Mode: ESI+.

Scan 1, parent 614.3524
strong (>30%): 70.065 [C4H8N+] 72.081 [C4H10N+] 86.097 [C5H12N+]
medium (5-30%): 74.060 [C3H8NO+] 84.045 [C4H6NO+] 84.081 [C5H10N+] 101.071 [C4H9N2O+] 102.055 [C4H8NO2+] 110.071 [C5H8N3+] 120.081 [C8H10N+] 129.102 [C6H13N2O+] 130.087 [C6H12NO2+] 136.076 [C8H10NO+] 147.113 [C6H15N2O2+] 155.082 [C7H11N2O2+] 215.139 [C10H19N2O3+] 284.124 [C12H18N3O5+] 614.351 [C27H48N7O9+ precursor]
What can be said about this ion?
Best ion formula, uncertain: C27H48N7O9+. Confidence 0.70. tR 3.2 min.

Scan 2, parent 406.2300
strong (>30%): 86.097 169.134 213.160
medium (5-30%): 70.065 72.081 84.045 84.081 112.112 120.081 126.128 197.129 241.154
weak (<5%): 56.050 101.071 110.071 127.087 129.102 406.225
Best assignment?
Small ions: 169.134 C9H17N2O+, 126.128 C8H16N+, 120.081 C8H10N+, 112.112 C7H14N+, 86.097 C5H12N+, 84.081 C5H10N+, 84.045 C4H6NO+, 72.081 C4H10N+, 70.065 C4H8N+. Often a marker: 120.081 (phenylalanine immonium), 86.097 (leucine or isoleucine immonium), 84.081 (lysine or pipecolate immonium); isomers are possible. Tentative formulas, best first: C16H32N5O7+, score 0.19. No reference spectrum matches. tR 3.5 min.

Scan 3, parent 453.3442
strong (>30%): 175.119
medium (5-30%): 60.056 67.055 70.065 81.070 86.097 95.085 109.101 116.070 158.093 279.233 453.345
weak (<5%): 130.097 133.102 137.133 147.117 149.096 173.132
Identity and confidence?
Small ions: 158.093 C6H12N3O2+, 116.070 C5H10NO2+, 109.101 C8H13+, 95.085 C7H11+, 86.097 C5H12N+, 81.070 C6H9+, 70.065 C4H8N+, 67.055 C5H7+. Tentative formulas, best first: C24H45N4O4+, score 0.24. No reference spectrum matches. tR 4.4 min.

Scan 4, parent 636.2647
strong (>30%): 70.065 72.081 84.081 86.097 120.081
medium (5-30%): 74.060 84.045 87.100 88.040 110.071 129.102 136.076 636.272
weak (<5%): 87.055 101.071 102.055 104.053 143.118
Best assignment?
Small ions: 136.076 C8H10NO+, 129.102 C6H13N2O+, 120.081 C8H10N+, 110.071 C5H8N3+, 88.040 C3H6NO2+, 86.097 C5H12N+, 84.081 C5H10N+, 84.045 C4H6NO+, 74.060 C3H8NO+, 72.081 C4H10N+, 70.065 C4H8N+. Often a marker: 120.081 (phenylalanine immonium), 110.071 (histidine immonium), 86.097 (leucine or isoleucine immonium); isomers are possible. No formula scored well. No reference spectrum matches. tR 4.1 min.

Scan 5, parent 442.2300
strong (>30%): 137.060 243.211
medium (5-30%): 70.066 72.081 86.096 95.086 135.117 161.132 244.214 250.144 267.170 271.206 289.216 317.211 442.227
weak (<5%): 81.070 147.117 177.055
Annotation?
Small ions: 161.132 C12H17+, 135.117 C10H15+, 95.086 C7H11+, 86.096 C5H12N+, 72.081 C4H10N+, 70.066 C4H8N+. No formula scored well. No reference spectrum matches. tR 4.2 min.

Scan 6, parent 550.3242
strong (>30%): 72.081 [C4H10N+] 86.097 [C5H12N+] 110.071 [C5H8N3+] 120.081 [C8H10N+] 145.097 [C6H13N2O2+] 166.086 [C9H12NO2+] 173.092 [C7H13N2O3+] 185.165 [C10H21N2O+] 213.160 [C11H21N2O2+] 235.119 [C11H15N4O2+]
medium (5-30%): 70.065 [C4H8N+] 74.060 [C3H8NO+] 166.062 [C7H8N3O2+] 296.196 [C15H26N3O3+] 306.156 314.207 [C15H28N3O4+] 338.171 [C16H24N3O5+] 367.234 [C18H31N4O4+]
Annotation?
Ion C27H44N5O7+, likely [M+H]+ of C27H43N5O7; structure open. Likely class: Carboxylic acids and derivatives. Confidence 0.74. tR 3.0 min.

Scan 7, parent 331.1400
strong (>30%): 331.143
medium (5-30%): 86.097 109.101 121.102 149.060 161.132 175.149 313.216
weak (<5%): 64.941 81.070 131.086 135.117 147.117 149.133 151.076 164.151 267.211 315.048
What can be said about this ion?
Mass differences fit C6H12O6 to 151.076. Small ions: 161.132 C12H17+, 151.076 C9H11O2+, 147.117 C11H15+, 135.117 C10H15+, 131.086 C10H11+, 121.102 C9H13+, 109.101 C8H13+, 86.097 C5H12N+, 81.070 C6H9+. Often a marker: 86.097 (leucine or isoleucine immonium); isomers are possible. No formula scored well. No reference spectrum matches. tR 4.1 min.

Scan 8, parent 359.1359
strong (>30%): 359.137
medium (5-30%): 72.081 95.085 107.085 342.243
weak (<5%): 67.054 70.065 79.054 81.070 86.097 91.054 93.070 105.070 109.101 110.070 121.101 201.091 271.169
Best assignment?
Small ions: 121.101 C9H13+, 109.101 C8H13+, 107.085 C8H11+, 105.070 C8H9+, 95.085 C7H11+, 93.070 C7H9+, 91.054 C7H7+, 86.097 C5H12N+, 81.070 C6H9+, 79.054 C6H7+, 72.081 C4H10N+, 70.065 C4H8N+, 67.054 C5H7+. Often a marker: 91.054 (benzyl or tropylium), 86.097 (leucine or isoleucine immonium), 70.065 (proline immonium); isomers are possible. No formula scored well. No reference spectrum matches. tR 4.3 min.

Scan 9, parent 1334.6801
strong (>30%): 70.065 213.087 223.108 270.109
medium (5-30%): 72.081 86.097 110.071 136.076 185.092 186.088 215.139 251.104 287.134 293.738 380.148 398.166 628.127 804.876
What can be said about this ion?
Small ions: 136.076 C8H10NO+, 110.071 C5H8N3+, 86.097 C5H12N+, 72.081 C4H10N+, 70.065 C4H8N+. Often a marker: 136.076 (tyrosine immonium), 86.097 (leucine or isoleucine immonium), 70.065 (proline immonium); isomers are possible. No formula scored well. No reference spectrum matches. tR 3.7 min.

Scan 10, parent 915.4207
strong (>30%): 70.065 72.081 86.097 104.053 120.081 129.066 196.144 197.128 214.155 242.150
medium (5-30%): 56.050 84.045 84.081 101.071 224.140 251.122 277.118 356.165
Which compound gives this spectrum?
Small ions: 129.066 C5H9N2O2+, 120.081 C8H10N+, 101.071 C4H9N2O+, 86.097 C5H12N+, 84.081 C5H10N+, 84.045 C4H6NO+, 72.081 C4H10N+, 70.065 C4H8N+, 56.050 C3H6N+. Often a marker: 120.081 (phenylalanine immonium), 86.097 (leucine or isoleucine immonium), 84.081 (lysine or pipecolate immonium); isomers are possible. No formula scored well. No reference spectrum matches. tR 3.6 min.

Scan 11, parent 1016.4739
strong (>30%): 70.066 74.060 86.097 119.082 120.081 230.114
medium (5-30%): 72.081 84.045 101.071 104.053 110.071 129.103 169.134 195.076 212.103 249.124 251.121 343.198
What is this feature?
Small ions: 169.134 C9H17N2O+, 129.103 C6H13N2O+, 120.081 C8H10N+, 119.082 C4H11N2O2+, 110.071 C5H8N3+, 101.071 C4H9N2O+, 86.097 C5H12N+, 84.045 C4H6NO+, 74.060 C3H8NO+, 72.081 C4H10N+, 70.066 C4H8N+. Often a marker: 120.081 (phenylalanine immonium), 110.071 (histidine immonium), 86.097 (leucine or isoleucine immonium); isomers are possible. No formula scored well. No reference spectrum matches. tR 3.7 min.

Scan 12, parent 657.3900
strong (>30%): 70.065 [C4H8N+] 86.097 [C5H12N+] 200.139 [C9H18N3O2+]
medium (5-30%): 72.081 [C4H10N+] 74.060 [C3H8NO+] 84.045 [C4H6NO+] 84.081 [C5H10N+] 102.055 [C4H8NO2+] 110.071 [C5H8N3+] 120.081 [C8H10N+] 129.102 [C6H13N2O+] 130.050 [C5H8NO3+] 136.076 [C8H10NO+] 147.077 [C5H11N2O3+] 183.113 [C9H15N2O2+] 201.123 [C9H17N2O3+] 228.134 [C10H18N3O3+] 398.239
What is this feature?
Best ion formula, uncertain: C29H53N8O9+. Confidence 0.64. tR 3.0 min.

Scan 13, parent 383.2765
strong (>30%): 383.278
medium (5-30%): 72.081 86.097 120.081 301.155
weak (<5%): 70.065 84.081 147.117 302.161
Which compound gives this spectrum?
Small ions: 147.117 C11H15+, 120.081 C8H10N+, 86.097 C5H12N+, 84.081 C5H10N+, 72.081 C4H10N+, 70.065 C4H8N+. Often a marker: 120.081 (phenylalanine immonium), 86.097 (leucine or isoleucine immonium), 70.065 (proline immonium); isomers are possible. No formula scored well. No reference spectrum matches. tR 3.8 min.

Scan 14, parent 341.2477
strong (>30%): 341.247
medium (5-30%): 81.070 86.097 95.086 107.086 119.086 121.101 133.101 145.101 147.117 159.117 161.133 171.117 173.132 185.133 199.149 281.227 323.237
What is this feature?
Mass differences fit H2O to 323.237, C2H4O2 to 281.227. Small ions: 173.132 C13H17+, 171.117 C13H15+, 161.133 C12H17+, 159.117 C12H15+, 147.117 C11H15+, 145.101 C11H13+, 133.101 C10H13+, 121.101 C9H13+, 119.086 C9H11+, 107.086 C8H11+, 95.086 C7H11+, 86.097 C5H12N+, 81.070 C6H9+. Often a marker: 86.097 (leucine or isoleucine immonium); isomers are possible. No formula scored well. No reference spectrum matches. tR 4.1 min.

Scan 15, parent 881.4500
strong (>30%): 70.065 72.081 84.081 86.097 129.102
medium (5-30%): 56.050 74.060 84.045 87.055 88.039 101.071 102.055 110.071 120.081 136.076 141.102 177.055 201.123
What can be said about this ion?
Small ions: 141.102 C7H13N2O+, 136.076 C8H10NO+, 129.102 C6H13N2O+, 120.081 C8H10N+, 110.071 C5H8N3+, 102.055 C4H8NO2+, 101.071 C4H9N2O+, 88.039 C3H6NO2+, 87.055 C3H7N2O+, 86.097 C5H12N+, 84.081 C5H10N+, 84.045 C4H6NO+, 74.060 C3H8NO+, 72.081 C4H10N+, 70.065 C4H8N+, 56.050 C3H6N+. Often a marker: 136.076 (tyrosine immonium), 120.081 (phenylalanine immonium), 86.097 (leucine or isoleucine immonium); isomers are possible. No formula scored well. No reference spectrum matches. tR 4.3 min.

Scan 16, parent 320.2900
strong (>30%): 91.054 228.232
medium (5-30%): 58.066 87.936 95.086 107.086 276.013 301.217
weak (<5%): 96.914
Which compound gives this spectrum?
Small ions: 107.086 C8H11+, 95.086 C7H11+, 91.054 C7H7+, 58.066 C3H8N+. Often a marker: 91.054 (benzyl or tropylium); isomers are possible. Tentative formulas, best first: C16H38N3O3+, score 0.16. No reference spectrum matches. tR 4.4 min.

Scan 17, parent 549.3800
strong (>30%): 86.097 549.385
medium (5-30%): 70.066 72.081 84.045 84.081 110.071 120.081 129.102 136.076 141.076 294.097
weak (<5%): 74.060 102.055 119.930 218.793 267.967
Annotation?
Small ions: 136.076 C8H10NO+, 129.102 C6H13N2O+, 120.081 C8H10N+, 110.071 C5H8N3+, 86.097 C5H12N+, 84.081 C5H10N+, 84.045 C4H6NO+, 72.081 C4H10N+, 70.066 C4H8N+. Often a marker: 120.081 (phenylalanine immonium), 86.097 (leucine or isoleucine immonium), 70.066 (proline immonium); isomers are possible. Tentative formulas, best first: C33H49N4O3+, score 0.19. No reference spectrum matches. tR 4.1 min.

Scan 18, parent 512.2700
strong (>30%): 70.065 [C4H8N+] 86.097 [C5H12N+] 126.022 [C2H8NO3S+] 387.254 [C24H35O4+]
medium (5-30%): 72.081 [C4H10N+] 84.081 [C5H10N+] 95.085 [C7H11+] 107.085 [C8H11+] 110.071 120.081 [C8H10N+] 129.102 145.101 [C11H13+] 159.116 [C12H15+] 208.064 [C7H14NO4S+] 331.082 351.232 [C24H31O2+] 388.257 512.269 [C26H42NO7S+ precursor]
Annotation?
Ion C26H42NO7S+, likely [M+H]+ of C26H41NO7S; structure open. Likely class: Steroids and steroid derivatives. Confidence 0.86. tR 4.0 min.

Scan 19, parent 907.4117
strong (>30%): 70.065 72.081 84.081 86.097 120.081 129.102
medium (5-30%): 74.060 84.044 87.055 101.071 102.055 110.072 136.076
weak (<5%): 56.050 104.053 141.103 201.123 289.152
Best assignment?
Small ions: 136.076 C8H10NO+, 129.102 C6H13N2O+, 120.081 C8H10N+, 110.072 C5H8N3+, 102.055 C4H8NO2+, 101.071 C4H9N2O+, 87.055 C3H7N2O+, 86.097 C5H12N+, 84.081 C5H10N+, 84.044 C4H6NO+, 74.060 C3H8NO+, 72.081 C4H10N+, 70.065 C4H8N+. Often a marker: 136.076 (tyrosine immonium), 120.081 (phenylalanine immonium), 110.072 (histidine immonium); isomers are possible. No formula scored well. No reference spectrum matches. tR 4.2 min.

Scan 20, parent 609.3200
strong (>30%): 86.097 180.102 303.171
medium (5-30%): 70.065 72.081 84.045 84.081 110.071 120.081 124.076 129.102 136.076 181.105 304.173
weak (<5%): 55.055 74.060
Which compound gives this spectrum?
Small ions: 136.076 C8H10NO+, 129.102 C6H13N2O+, 124.076 C7H10NO+, 120.081 C8H10N+, 110.071 C5H8N3+, 86.097 C5H12N+, 84.081 C5H10N+, 84.045 C4H6NO+, 72.081 C4H10N+, 70.065 C4H8N+. Often a marker: 86.097 (leucine or isoleucine immonium), 70.065 (proline immonium); isomers are possible. No formula scored well. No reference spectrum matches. tR 4.2 min.

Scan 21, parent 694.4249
strong (>30%): 70.065 [C4H8N+] 72.081 [C4H10N+] 86.097 [C5H12N+] 110.071 [C5H8N3+] 251.150
medium (5-30%): 74.060 [C3H8NO+] 84.044 [C4H6NO+] 84.081 [C5H10N+] 101.071 [C4H9N2O+] 102.055 [C4H8NO2+] 120.081 [C8H10N+] 129.102 [C6H13N2O+] 136.076 [C8H10NO+] 173.128 [C8H17N2O2+] 178.134 [C10H16N3+] 223.156 [C11H19N4O+] 242.150 [C11H20N3O3+] 361.199 [C17H25N6O3+]
What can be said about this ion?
Ion C32H56N9O8+, likely [M+H]+ of C32H55N9O8; structure open. This scan alone may not settle the call. Confidence 0.85. tR 3.1 min.

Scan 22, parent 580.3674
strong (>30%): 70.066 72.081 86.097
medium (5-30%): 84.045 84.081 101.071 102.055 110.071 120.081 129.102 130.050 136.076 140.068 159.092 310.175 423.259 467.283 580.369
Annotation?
Small ions: 159.092 C10H11N2+, 136.076 C8H10NO+, 130.050 C5H8NO3+, 129.102 C6H13N2O+, 120.081 C8H10N+, 110.071 C5H8N3+, 102.055 C4H8NO2+, 101.071 C4H9N2O+, 86.097 C5H12N+, 84.081 C5H10N+, 84.045 C4H6NO+, 72.081 C4H10N+, 70.066 C4H8N+. Often a marker: 120.081 (phenylalanine immonium), 110.071 (histidine immonium), 86.097 (leucine or isoleucine immonium); isomers are possible. No formula scored well. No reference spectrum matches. tR 3.6 min.

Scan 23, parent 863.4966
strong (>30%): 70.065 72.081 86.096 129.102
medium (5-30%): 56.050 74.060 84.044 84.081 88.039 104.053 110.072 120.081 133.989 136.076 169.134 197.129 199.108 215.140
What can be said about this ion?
Small ions: 169.134 C9H17N2O+, 136.076 C8H10NO+, 129.102 C6H13N2O+, 120.081 C8H10N+, 110.072 C5H8N3+, 88.039 C3H6NO2+, 86.096 C5H12N+, 84.081 C5H10N+, 84.044 C4H6NO+, 74.060 C3H8NO+, 72.081 C4H10N+, 70.065 C4H8N+, 56.050 C3H6N+. Often a marker: 120.081 (phenylalanine immonium), 110.072 (histidine immonium), 86.096 (leucine or isoleucine immonium); isomers are possible. No formula scored well. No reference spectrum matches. tR 3.1 min.

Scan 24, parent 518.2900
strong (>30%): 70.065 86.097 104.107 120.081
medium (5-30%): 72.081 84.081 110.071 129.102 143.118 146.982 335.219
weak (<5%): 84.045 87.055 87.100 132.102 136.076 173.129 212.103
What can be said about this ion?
Small ions: 143.118 C7H15N2O+, 129.102 C6H13N2O+, 120.081 C8H10N+, 110.071 C5H8N3+, 104.107 C5H14NO+, 86.097 C5H12N+, 84.081 C5H10N+, 72.081 C4H10N+, 70.065 C4H8N+. Often a marker: 120.081 (phenylalanine immonium), 104.107 (choline), 86.097 (leucine or isoleucine immonium); isomers are possible. No formula scored well. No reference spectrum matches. tR 3.8 min.

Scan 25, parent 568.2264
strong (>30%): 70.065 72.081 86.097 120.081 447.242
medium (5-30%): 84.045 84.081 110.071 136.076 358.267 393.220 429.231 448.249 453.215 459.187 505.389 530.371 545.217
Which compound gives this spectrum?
Small ions: 136.076 C8H10NO+, 120.081 C8H10N+, 110.071 C5H8N3+, 86.097 C5H12N+, 84.081 C5H10N+, 84.045 C4H6NO+, 72.081 C4H10N+, 70.065 C4H8N+. Often a marker: 120.081 (phenylalanine immonium), 110.071 (histidine immonium), 86.097 (leucine or isoleucine immonium); isomers are possible. No formula scored well. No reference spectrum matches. tR 4.2 min.

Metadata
Source: Mus musculus
Mass spectrometer: Q Exactive
Preparation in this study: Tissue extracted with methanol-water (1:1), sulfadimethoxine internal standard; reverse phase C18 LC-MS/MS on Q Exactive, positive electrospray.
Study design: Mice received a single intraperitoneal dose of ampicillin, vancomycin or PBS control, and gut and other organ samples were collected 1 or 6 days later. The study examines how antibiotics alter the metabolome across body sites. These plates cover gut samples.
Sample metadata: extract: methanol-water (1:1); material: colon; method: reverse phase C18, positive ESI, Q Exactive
Study: ABX 3D Mouse Plates 1-16
